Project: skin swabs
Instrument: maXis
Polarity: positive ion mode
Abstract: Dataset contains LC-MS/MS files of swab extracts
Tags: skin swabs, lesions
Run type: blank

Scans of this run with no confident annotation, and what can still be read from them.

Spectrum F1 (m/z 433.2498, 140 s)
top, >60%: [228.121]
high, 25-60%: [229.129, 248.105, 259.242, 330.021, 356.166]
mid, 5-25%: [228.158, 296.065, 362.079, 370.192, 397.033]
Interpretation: Tentatively Dexpanthenol, CC(C)(CO)C(O)C(=O)NCCCO or a related isomer (C9H19NO4, [2M+Na]+). Another ion of the same compound would help confirm this. (p = 0.54)

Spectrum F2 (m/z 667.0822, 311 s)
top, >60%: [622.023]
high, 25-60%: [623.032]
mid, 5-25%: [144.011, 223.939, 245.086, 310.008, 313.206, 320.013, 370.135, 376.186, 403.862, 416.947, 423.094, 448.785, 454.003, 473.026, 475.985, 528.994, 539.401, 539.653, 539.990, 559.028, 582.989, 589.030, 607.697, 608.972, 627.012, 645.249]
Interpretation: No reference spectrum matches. No formula scored well. Neutral losses: C2H7N to 622.023, C6H6 to 589.030.

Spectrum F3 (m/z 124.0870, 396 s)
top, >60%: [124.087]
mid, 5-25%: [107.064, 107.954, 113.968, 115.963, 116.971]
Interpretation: Ion formula probably C6H10N3+. This spectrum alone may not be enough to confirm it.

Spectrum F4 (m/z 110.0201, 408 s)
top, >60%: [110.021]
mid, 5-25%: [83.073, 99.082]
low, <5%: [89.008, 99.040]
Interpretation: Likely magnesium adduct ion: MgC2H7O2Na+. A better scan would help confirm this. (p = 0.74)

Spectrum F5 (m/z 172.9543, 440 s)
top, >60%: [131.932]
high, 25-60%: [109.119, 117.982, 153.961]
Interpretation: Likely inorganic or metal-containing ion. A better scan would help confirm this. (p = 0.76)

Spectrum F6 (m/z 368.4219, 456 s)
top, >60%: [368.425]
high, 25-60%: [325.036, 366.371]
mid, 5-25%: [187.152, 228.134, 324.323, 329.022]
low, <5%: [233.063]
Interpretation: Ion formula probably C25H54N+. A better scan would help confirm this.

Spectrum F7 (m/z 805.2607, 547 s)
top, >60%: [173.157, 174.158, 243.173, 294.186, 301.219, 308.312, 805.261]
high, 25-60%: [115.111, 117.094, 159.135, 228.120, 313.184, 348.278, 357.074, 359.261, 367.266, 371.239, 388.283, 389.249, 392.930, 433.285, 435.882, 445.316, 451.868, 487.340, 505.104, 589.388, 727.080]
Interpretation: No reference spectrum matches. No formula scored well.
